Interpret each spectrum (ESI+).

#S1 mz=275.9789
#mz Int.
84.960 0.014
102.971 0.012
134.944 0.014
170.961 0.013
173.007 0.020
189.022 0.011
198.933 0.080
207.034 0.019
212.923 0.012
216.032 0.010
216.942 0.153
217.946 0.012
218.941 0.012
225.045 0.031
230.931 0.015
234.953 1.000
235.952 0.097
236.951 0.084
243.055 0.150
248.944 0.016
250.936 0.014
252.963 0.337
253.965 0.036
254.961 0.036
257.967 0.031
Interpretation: Reads as inorganic or metal-containing ion. Elutes at 4.4 min.

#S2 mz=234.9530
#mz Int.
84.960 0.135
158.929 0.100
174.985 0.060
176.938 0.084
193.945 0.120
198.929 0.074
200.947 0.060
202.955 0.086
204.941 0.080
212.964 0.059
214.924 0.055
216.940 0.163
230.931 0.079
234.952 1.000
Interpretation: Reads as inorganic or metal-containing ion. This scan alone may not settle the call. Elutes at 4.4 min.

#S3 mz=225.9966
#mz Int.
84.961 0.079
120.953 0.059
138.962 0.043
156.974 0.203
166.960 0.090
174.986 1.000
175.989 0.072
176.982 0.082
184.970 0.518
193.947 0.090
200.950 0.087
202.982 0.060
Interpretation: Reads as inorganic or metal-containing ion. Elutes at 4.9 min.

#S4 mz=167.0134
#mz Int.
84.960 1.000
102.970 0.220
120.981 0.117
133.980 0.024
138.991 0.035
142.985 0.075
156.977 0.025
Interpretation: Reads as inorganic or metal-containing ion. Elutes at 4.5 min.

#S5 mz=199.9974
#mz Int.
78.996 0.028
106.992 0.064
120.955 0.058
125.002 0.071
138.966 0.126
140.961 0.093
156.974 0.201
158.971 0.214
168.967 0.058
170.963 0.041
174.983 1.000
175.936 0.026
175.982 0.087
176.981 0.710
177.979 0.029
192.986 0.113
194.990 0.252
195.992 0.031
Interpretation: Reads as inorganic or metal-containing ion. Elutes at 4.3 min.

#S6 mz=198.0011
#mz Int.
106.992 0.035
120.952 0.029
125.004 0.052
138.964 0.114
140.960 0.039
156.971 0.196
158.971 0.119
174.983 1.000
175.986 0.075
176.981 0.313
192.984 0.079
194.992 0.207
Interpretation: Reads as inorganic or metal-containing ion. Elutes at 4.3 min.

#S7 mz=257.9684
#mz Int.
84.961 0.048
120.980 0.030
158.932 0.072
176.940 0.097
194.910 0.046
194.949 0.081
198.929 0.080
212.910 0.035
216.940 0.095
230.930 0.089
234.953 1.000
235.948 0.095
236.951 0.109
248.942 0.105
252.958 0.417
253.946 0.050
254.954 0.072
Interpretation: Reads as inorganic or metal-containing ion. Elutes at 4.8 min.

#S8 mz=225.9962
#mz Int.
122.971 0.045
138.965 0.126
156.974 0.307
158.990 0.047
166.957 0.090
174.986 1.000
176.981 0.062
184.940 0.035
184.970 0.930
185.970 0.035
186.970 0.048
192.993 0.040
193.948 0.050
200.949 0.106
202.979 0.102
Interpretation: Reads as inorganic or metal-containing ion. Elutes at 4.4 min.

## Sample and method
Source: Mus musculus
MS platform: impact
Preparation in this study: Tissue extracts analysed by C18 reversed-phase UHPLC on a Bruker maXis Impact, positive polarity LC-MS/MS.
Treatment: GBS colonization
Method: C18 RP-UHPLC positive maXis Impact
Material: vagina
Tags: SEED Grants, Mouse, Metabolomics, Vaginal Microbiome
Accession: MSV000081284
